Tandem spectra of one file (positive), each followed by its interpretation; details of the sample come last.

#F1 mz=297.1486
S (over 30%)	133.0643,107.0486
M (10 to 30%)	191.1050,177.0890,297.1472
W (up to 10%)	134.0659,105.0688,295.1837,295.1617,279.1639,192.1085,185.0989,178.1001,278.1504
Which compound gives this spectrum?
The ion is C19H21O3+. A better scan would help confirm this. Confidence 0.98. Observed at 3.0 min.
Annotated peaks: 297.1472 = C19H21O3+ (precursor) | 133.0643 = C9H9O+ | 107.0486 = C7H7O+ | 105.0688 = C8H9+

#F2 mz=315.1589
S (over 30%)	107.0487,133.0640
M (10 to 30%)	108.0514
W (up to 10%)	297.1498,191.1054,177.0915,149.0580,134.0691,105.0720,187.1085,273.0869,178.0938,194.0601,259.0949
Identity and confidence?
C19H23O4+; most likely C19H22O4 as [M+H]+. No structure assigned. A better scan would help confirm this. Confidence 0.75. Observed at 3.0 min.
Annotated peaks: 191.1054 = C12H15O2+ | 177.0915 = C11H13O2+ | 133.0640 = C9H9O+ | 107.0487 = C7H7O+

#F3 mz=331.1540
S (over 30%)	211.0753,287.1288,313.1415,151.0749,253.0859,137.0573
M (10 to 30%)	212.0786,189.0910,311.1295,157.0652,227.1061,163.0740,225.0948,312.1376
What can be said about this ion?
C19H23O5+; most likely C19H22O5 as [M+H]+. No structure assigned. Observed at 3.0 min.

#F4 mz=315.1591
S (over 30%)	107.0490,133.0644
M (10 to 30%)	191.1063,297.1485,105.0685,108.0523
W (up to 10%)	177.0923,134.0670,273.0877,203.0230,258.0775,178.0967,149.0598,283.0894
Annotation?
C19H23O4+; most likely C19H22O4 as [M+H]+. No structure assigned. A better scan would help confirm this. Confidence 0.74. Observed at 3.0 min.
Annotated peaks: 297.1485 = C19H21O3+ (loss of H2O) | 191.1063 = C12H15O2+ | 133.0644 = C9H9O+ | 107.0490 = C7H7O+
Structure candidates for C19H22O4 [M+H]+, most likely first: Platyphyllonol, O=C(CCc1ccc(O)cc1)CC(O)CCc1ccc(O)cc1: 12% | something else: 88%

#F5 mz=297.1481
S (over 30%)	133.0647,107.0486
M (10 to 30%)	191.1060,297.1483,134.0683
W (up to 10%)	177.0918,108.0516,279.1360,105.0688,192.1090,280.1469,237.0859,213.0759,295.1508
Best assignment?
C19H21O3+; most likely C19H20O3 as [M+H]+. No structure assigned. A better scan would help confirm this. Confidence 0.73. Observed at 3.0 min.
Annotated peaks: 297.1483 = C19H21O3+ (precursor) | 191.1060 = C12H15O2+ | 133.0647 = C9H9O+ | 107.0486 = C7H7O+

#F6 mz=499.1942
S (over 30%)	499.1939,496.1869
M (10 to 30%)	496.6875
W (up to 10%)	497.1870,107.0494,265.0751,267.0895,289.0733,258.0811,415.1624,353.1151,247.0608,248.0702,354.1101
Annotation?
Best ion formula, uncertain: C25H32NaO9+. A better scan would help confirm this. Observed at 3.0 min.

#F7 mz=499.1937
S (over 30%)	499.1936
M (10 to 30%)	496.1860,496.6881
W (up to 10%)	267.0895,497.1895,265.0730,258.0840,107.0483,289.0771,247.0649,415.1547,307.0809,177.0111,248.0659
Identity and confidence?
Best ion formula, uncertain: C25H32NaO9+. A better scan would help confirm this. Observed at 3.1 min.

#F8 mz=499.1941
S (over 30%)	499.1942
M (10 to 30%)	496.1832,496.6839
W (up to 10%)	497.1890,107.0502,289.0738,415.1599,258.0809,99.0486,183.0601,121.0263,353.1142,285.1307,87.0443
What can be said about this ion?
Best ion formula, uncertain: C25H32NaO9+. A better scan would help confirm this. Observed at 3.1 min.

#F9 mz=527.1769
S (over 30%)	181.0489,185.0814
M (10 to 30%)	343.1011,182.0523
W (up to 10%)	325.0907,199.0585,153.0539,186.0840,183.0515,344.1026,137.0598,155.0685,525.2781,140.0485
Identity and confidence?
Tentatively COc1cc(C(=O)OCC2OC(Oc3cc(OC)c(OC)c(OC)c3)C(O)C(O)C2O)cc(OC)c1O or a related isomer (C24H30O13, [M+H]+). Class: Tannins. Confidence 0.53. Observed at 3.1 min.
Annotated peaks: 343.1011 = C15H19O9+ | 325.0907 = C15H17O8+ | 185.0814 = C9H13O4+ | 181.0489 = C9H9O4+ | 153.0539 = C8H9O3+
Structure candidates for C24H30O13 [M+H]+, most likely first: COc1cc(C(=O)OCC2OC(Oc3cc(OC)c(OC)c(OC)c3)C(O)C(O)C2O)cc(OC)c1O: 12% | COc1cc(OC)c(OC2OC(COC(=O)c3cc(OC)c(O)c(OC)c3)C(O)C(O)C2O)c(OC)c1 (in silico): 4% | something else: 84%

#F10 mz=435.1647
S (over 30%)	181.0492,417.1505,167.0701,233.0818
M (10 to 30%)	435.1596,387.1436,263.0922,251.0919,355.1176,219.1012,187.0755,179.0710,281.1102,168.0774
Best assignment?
C22H27O9+; most likely C22H26O9 as [M+H]+. No structure assigned. Confidence 0.72. Observed at 3.1 min.
Annotated peaks: 435.1596 = C22H27O9+ (precursor) | 387.1436 = C21H23O7+ (loss of CH4O2) | 355.1176 = C20H19O6+ (loss of C2H8O3) | 251.0919 = C13H15O5+ | 219.1012 = C13H15O3+ | 187.0755 = C12H11O2+ | 181.0492 = C9H9O4+ | 179.0710 = C10H11O3+ | 168.0774 = C9H12O3+• | 167.0701 = C9H11O3+
Structure candidates for C22H26O9 [M+H]+, most likely first: Ciwujiatone, COc1cc(C(=O)C2COC(c3cc(OC)c(O)c(OC)c3)C2CO)cc(OC)c1O: 37% | something else: 63%

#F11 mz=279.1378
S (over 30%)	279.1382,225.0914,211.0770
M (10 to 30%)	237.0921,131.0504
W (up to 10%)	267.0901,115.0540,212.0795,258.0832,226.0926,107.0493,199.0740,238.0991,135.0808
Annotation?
C19H19O2+; most likely C19H18O2 as [M+H]+. No structure assigned. Observed at 3.1 min.

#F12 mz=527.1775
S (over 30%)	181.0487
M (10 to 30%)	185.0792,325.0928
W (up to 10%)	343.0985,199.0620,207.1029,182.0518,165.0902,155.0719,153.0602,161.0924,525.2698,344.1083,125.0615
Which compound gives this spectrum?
Tentatively COc1cc(C(=O)OCC2OC(Oc3cc(OC)c(OC)c(OC)c3)C(O)C(O)C2O)cc(OC)c1O or a related isomer (C24H30O13, [M+H]+). Class: Tannins. A better scan would help confirm this. Confidence 0.52. Observed at 3.1 min.
Annotated peaks: 181.0487 = C9H9O4+ | 165.0902 = C10H13O2+

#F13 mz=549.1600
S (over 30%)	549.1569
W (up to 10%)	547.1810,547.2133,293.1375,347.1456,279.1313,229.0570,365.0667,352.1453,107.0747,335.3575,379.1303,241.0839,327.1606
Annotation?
Best ion formula, uncertain: C24H30NaO13+. This ion alone may not settle the call. Observed at 3.1 min.

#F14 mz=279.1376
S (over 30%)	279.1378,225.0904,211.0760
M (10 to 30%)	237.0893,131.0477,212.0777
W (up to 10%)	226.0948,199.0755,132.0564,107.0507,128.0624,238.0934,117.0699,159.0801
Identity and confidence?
The ion is C19H19O2+. A better scan would help confirm this. Observed at 3.1 min.

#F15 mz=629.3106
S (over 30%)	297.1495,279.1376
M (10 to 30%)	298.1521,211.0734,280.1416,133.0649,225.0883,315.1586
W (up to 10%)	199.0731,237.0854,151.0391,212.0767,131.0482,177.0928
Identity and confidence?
The ion is C38H45O8+. A better scan would help confirm this. Observed at 3.1 min.

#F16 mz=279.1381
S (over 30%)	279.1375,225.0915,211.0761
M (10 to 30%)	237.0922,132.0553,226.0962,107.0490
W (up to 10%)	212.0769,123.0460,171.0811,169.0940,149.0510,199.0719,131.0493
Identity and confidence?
C19H19O2+; most likely C19H18O2 as [M+H]+. No structure assigned. Observed at 3.2 min.

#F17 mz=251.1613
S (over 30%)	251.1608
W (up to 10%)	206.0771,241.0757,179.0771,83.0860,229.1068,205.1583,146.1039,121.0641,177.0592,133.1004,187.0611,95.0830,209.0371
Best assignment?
Best ion formula, uncertain: C13H24NaO3+. A better scan would help confirm this. Observed at 3.2 min.

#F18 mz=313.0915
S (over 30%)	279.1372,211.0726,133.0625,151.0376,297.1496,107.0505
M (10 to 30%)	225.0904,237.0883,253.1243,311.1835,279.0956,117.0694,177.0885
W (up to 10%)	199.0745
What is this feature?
Best ion formula, uncertain: C14H17O8+. A better scan would help confirm this. Some main peaks are unassigned, so the spectrum may be mixed. Observed at 3.2 min.

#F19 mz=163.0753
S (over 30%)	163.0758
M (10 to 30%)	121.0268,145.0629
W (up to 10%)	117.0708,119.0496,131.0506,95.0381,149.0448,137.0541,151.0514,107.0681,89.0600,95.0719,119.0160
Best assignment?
C10H11O2+; most likely C10H10O2 as [M+H]+. No structure assigned. Observed at 3.2 min.

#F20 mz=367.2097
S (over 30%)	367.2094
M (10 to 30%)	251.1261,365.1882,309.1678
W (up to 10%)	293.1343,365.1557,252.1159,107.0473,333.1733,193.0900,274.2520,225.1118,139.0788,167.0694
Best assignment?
Best ion formula, uncertain: C18H32NaO6+. Observed at 3.2 min.

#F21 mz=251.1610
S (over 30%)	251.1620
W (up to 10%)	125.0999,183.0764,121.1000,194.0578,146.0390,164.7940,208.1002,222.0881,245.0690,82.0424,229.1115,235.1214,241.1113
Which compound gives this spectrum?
Best ion formula, uncertain: C13H24NaO3+. A better scan would help confirm this. Observed at 3.2 min.

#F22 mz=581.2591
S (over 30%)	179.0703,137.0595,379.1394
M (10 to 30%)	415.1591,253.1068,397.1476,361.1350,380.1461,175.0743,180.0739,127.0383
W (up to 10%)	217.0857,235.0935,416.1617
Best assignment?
Best ion formula, uncertain: C29H41O12+. Confidence 0.83. Observed at 3.2 min.
Annotated peaks: 415.1591 = C19H27O10+ | 397.1476 = C19H25O9+ | 380.1461 = C19H24O8+• | 379.1394 = C19H23O8+ | 361.1350 = C12H25O12+ | 253.1068 = C13H17O5+ | 217.0857 = C13H13O3+ | 179.0703 = C10H11O3+ | 175.0743 = C11H11O2+ | 137.0595 = C8H9O2+ | 127.0383 = C6H7O3+

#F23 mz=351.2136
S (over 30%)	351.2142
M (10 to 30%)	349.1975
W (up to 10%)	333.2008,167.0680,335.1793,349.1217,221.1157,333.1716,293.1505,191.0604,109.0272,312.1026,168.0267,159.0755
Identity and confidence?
Small ions: 159.0755 C6H11N2O3+. No confident formula. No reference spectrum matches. Observed at 3.2 min.

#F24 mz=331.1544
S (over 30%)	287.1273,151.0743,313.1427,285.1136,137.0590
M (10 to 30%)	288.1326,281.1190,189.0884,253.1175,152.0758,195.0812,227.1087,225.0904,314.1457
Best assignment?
Mass differences fit H2O to 313.1427. No confident formula. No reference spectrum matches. Observed at 3.2 min.

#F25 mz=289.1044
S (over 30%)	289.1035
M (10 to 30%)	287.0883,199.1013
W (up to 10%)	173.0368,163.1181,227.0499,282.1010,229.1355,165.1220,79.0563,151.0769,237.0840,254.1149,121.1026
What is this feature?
Best ion formula, uncertain: C14H18NaO5+. Observed at 3.2 min.

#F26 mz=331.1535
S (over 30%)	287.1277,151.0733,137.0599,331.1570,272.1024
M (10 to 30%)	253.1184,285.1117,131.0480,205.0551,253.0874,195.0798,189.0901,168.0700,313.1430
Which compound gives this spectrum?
The ion is C19H23O5+. Observed at 3.2 min.

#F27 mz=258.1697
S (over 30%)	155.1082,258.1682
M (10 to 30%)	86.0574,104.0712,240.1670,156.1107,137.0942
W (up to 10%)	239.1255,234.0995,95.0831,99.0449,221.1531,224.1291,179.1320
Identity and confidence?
Best ion formula, uncertain: C13H24NO4+. Observed at 3.3 min.

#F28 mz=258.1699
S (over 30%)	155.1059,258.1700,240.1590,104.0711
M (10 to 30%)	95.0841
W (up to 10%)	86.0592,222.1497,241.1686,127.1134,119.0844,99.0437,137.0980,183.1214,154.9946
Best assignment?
C13H24NO4+; most likely C13H23NO4 as [M+H]+. No structure assigned. A better scan would help confirm this. Confidence 0.76. Observed at 3.3 min.
Annotated peaks: 258.1700 = C13H24NO4+ (precursor) | 240.1590 = C13H22NO3+ (loss of H2O) | 155.1059 = C9H15O2+ | 119.0844 = C9H11+ | 104.0711 = C4H10NO2+ | 99.0437 = C5H7O2+ | 86.0592 = C4H8NO+

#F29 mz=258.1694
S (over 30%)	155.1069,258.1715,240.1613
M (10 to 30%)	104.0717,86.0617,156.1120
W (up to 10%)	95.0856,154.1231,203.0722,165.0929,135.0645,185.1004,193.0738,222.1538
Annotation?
Small ions: 155.1069 C9H15O2+, 154.1231 C9H16NO+, 95.0856 C7H11+. No confident formula. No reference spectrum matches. Observed at 3.3 min.
